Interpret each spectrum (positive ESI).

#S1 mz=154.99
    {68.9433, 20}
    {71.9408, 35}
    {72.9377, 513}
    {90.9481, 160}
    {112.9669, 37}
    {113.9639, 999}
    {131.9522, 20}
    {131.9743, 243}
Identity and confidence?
Likely inorganic or metal-containing ion. Observed at 359 s.

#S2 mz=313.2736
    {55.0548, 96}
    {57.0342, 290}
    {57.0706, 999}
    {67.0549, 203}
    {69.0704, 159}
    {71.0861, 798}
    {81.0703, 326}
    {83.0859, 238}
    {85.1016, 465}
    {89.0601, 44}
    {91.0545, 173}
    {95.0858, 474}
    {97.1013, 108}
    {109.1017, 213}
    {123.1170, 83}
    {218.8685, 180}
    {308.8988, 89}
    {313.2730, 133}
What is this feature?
By mass alone: 123.1170 C9H15+, 109.1017 C8H13+, 97.1013 C7H13+, 95.0858 C7H11+, 91.0545 C7H7+, 85.1016 C6H13+, 83.0859 C6H11+, 81.0703 C6H9+, 71.0861 C5H11+, 69.0704 C5H9+, 67.0549 C5H7+, 55.0548 C4H7+. Possible markers: 91.0545 (benzyl or tropylium). Observed at 360 s.

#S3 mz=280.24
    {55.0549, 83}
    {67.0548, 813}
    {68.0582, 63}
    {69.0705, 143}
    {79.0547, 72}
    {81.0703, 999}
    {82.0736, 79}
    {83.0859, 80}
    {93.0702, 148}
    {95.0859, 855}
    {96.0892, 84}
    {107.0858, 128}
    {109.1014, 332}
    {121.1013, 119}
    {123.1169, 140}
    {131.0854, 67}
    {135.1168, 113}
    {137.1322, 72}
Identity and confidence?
By mass alone: 137.1322 C10H17+, 135.1168 C10H15+, 123.1169 C9H15+, 121.1013 C9H13+, 109.1014 C8H13+, 107.0858 C8H11+, 95.0859 C7H11+, 93.0702 C7H9+, 83.0859 C6H11+, 81.0703 C6H9+, 79.0547 C6H7+, 69.0705 C5H9+, 67.0548 C5H7+. Observed at 360 s.

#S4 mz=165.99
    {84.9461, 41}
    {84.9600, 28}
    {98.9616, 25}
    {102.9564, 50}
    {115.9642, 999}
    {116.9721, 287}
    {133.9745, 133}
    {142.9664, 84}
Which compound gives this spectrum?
Likely inorganic or metal-containing ion. Observed at 360 s.

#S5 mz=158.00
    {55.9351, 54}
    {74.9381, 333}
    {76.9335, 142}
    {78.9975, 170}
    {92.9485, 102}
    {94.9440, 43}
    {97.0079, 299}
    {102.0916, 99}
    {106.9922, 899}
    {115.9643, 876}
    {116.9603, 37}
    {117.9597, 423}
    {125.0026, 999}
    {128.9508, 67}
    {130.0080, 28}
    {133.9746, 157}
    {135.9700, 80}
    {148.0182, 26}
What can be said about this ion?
Likely inorganic or metal-containing ion. This scan alone may not settle the call. Observed at 360 s.

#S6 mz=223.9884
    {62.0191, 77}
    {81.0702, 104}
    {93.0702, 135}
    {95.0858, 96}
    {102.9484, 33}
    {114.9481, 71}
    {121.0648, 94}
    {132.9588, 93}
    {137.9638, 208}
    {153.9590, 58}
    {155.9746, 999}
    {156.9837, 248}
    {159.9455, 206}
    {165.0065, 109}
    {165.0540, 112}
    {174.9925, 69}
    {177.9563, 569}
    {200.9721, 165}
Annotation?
Likely inorganic or metal-containing ion. Observed at 360 s.

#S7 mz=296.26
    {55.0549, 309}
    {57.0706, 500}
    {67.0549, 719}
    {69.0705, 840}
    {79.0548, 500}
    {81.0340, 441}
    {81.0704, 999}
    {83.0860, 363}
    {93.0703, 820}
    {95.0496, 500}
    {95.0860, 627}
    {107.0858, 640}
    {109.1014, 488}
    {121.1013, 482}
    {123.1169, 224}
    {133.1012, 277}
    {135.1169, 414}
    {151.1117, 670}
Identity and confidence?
By mass alone: 151.1117 C10H15O+, 135.1169 C10H15+, 123.1169 C9H15+, 121.1013 C9H13+, 109.1014 C8H13+, 107.0858 C8H11+, 95.0860 C7H11+, 95.0496 C6H7O+, 93.0703 C7H9+, 83.0860 C6H11+, 81.0704 C6H9+, 81.0340 C5H5O+, 79.0548 C6H7+, 67.0549 C5H7+. Observed at 361 s.

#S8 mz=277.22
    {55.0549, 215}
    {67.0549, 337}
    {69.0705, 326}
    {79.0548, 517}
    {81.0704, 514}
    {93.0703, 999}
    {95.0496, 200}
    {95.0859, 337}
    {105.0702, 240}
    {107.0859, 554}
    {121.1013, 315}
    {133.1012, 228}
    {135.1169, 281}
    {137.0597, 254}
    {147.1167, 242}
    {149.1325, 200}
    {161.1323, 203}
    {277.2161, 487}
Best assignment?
By mass alone: 69.0705 C5H9+, 67.0549 C5H7+. Observed at 362 s.

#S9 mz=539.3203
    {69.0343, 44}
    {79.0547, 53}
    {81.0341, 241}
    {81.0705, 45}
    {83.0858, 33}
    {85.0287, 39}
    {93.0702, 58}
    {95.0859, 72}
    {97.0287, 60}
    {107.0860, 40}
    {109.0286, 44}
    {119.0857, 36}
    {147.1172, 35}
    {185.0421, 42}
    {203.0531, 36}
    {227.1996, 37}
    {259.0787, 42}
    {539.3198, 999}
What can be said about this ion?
By mass alone: 147.1172 C11H15+, 119.0857 C9H11+, 109.0286 C6H5O2+, 107.0860 C8H11+, 97.0287 C5H5O2+, 95.0859 C7H11+, 93.0702 C7H9+, 85.0287 C4H5O2+, 83.0858 C6H11+, 81.0341 C5H5O+, 79.0547 C6H7+. Observed at 362 s.

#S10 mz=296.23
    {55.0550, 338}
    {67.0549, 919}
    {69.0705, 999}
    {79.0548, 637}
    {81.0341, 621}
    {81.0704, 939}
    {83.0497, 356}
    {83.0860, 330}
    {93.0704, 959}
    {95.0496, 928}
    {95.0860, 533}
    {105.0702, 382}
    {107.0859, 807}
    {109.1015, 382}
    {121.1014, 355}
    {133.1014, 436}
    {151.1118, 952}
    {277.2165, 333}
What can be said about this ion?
Tentatively the lipid FA 18:3;O (C18H30O3, [M+H]+). The selected precursor is its M+1 isotope peak. Observed at 362 s.

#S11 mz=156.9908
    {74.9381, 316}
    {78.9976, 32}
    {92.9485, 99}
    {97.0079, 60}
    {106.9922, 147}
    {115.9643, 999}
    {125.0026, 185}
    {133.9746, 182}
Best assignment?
Likely inorganic or metal-containing ion. This scan alone may not settle the call. Observed at 362 s.

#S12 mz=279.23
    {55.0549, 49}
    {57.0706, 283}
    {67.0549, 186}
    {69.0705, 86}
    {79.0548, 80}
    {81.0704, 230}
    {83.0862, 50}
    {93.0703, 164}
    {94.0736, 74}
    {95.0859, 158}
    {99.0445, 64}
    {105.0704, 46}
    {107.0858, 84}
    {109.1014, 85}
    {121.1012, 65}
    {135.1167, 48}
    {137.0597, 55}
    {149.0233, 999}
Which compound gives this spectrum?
By mass alone: 121.1012 C9H13+, 79.0548 C6H7+, 69.0705 C5H9+. Observed at 362 s.

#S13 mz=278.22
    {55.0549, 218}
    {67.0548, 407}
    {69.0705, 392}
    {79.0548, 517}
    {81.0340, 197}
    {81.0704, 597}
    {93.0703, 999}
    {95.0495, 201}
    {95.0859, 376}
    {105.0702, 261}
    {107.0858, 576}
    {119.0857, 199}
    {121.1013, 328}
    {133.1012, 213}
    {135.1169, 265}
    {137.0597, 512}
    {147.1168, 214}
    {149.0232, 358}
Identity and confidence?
Ion formula probably C18H29O2+. The selected precursor is its M+1 isotope peak. Observed at 362 s.

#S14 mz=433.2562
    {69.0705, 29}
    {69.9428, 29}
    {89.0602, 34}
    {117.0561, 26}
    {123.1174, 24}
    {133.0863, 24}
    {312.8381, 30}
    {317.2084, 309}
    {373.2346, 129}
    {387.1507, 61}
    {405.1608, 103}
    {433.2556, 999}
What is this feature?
By mass alone: 133.0863 C6H13O3+, 123.1174 C9H15+, 89.0602 C4H9O2+, 69.0705 C5H9+. Observed at 363 s.

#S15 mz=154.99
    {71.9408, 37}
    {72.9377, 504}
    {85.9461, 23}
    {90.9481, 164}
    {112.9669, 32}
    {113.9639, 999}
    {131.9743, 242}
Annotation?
Likely inorganic or metal-containing ion. Observed at 363 s.

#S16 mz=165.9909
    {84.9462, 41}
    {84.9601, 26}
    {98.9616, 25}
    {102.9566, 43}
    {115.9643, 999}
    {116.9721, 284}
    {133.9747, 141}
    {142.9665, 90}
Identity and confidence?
Likely inorganic or metal-containing ion. Observed at 364 s.

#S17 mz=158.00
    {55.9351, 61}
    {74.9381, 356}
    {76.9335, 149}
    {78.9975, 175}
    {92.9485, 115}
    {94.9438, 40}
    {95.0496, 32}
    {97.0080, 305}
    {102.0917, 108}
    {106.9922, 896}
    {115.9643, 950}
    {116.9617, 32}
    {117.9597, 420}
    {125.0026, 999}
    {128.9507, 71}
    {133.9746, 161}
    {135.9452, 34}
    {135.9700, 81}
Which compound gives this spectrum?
Likely inorganic or metal-containing ion. This scan alone may not settle the call. Observed at 364 s.

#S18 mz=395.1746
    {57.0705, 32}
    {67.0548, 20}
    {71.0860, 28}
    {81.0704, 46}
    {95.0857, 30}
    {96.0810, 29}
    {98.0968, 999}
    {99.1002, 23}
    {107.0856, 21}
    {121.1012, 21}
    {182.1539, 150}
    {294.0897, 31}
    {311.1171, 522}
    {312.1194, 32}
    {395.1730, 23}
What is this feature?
By mass alone: 98.0968 C6H12N+. Observed at 364 s.

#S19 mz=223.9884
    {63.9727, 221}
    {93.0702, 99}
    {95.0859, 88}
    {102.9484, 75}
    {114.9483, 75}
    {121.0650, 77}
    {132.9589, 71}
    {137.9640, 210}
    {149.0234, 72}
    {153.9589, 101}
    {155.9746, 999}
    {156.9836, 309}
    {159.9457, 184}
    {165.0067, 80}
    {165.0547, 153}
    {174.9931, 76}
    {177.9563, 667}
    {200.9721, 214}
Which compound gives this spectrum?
Likely inorganic or metal-containing ion. Observed at 365 s.

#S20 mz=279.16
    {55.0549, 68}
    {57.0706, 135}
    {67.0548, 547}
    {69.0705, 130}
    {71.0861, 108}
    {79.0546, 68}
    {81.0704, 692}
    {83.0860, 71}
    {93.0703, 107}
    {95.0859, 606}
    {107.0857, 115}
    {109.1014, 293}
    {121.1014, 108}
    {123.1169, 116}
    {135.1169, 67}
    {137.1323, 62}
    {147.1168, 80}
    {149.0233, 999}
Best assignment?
By mass alone: 149.0233 C8H5O3+, 147.1168 C11H15+, 137.1323 C10H17+, 135.1169 C10H15+, 123.1169 C9H15+, 121.1014 C9H13+, 109.1014 C8H13+, 107.0857 C8H11+, 95.0859 C7H11+, 93.0703 C7H9+, 83.0860 C6H11+, 81.0704 C6H9+, 79.0546 C6H7+, 71.0861 C5H11+, 69.0705 C5H9+, 67.0548 C5H7+. Possible markers: 149.0233 (phthalate). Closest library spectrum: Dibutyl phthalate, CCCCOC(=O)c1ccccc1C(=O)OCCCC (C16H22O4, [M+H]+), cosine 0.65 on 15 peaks; too weak to name it. Observed at 365 s.

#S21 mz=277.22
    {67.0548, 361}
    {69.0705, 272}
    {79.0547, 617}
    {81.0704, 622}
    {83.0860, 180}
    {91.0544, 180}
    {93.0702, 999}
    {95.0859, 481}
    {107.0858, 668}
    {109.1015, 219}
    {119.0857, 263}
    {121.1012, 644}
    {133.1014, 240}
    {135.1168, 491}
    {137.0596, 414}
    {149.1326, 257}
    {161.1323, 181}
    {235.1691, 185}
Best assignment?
By mass alone: 69.0705 C5H9+, 67.0548 C5H7+. Observed at 365 s.

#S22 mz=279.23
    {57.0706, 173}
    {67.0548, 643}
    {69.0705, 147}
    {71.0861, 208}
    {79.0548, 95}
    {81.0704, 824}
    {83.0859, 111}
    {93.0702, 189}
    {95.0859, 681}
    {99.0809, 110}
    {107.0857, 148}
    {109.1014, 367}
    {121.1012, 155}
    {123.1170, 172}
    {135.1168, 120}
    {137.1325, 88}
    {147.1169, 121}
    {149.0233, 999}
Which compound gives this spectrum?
By mass alone: 147.1169 C11H15+, 137.1325 C10H17+, 135.1168 C10H15+, 121.1012 C9H13+, 99.0809 C6H11O+, 83.0859 C6H11+, 79.0548 C6H7+, 71.0861 C5H11+, 69.0705 C5H9+, 67.0548 C5H7+. Observed at 366 s.

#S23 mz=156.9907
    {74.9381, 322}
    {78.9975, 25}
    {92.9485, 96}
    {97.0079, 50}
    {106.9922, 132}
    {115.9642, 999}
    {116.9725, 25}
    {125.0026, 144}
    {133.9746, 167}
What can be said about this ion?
Likely inorganic or metal-containing ion. This scan alone may not settle the call. Observed at 366 s.

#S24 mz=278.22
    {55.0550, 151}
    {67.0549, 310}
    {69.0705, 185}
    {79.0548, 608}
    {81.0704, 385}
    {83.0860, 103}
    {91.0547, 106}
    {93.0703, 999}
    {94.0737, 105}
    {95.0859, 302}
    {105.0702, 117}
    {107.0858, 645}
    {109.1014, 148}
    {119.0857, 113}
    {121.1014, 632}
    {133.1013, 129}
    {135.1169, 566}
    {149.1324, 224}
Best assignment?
Ion formula probably C18H29O2+. The selected precursor is its M+1 isotope peak. Observed at 370 s.

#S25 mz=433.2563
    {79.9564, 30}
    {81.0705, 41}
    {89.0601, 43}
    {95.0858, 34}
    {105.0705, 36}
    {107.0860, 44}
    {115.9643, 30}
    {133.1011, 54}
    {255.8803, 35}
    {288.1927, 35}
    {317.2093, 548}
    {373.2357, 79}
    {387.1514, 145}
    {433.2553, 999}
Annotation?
By mass alone: 133.1011 C10H13+, 107.0860 C8H11+, 105.0705 C8H9+, 95.0858 C7H11+, 89.0601 C4H9O2+, 81.0705 C6H9+. Observed at 371 s.

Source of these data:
Species: Euphorbiaceae
Instrument: Q-Exactive Plus
Preparation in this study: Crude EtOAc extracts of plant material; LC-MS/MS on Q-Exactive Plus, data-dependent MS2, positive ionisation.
Sample metadata: extract: ethyl acetate; setting: New Caledonia; material: plant crude extract; method: Q-Exactive Plus, ddMS2, positive mode
Title: New Caledonian Euphorbiaceae part2
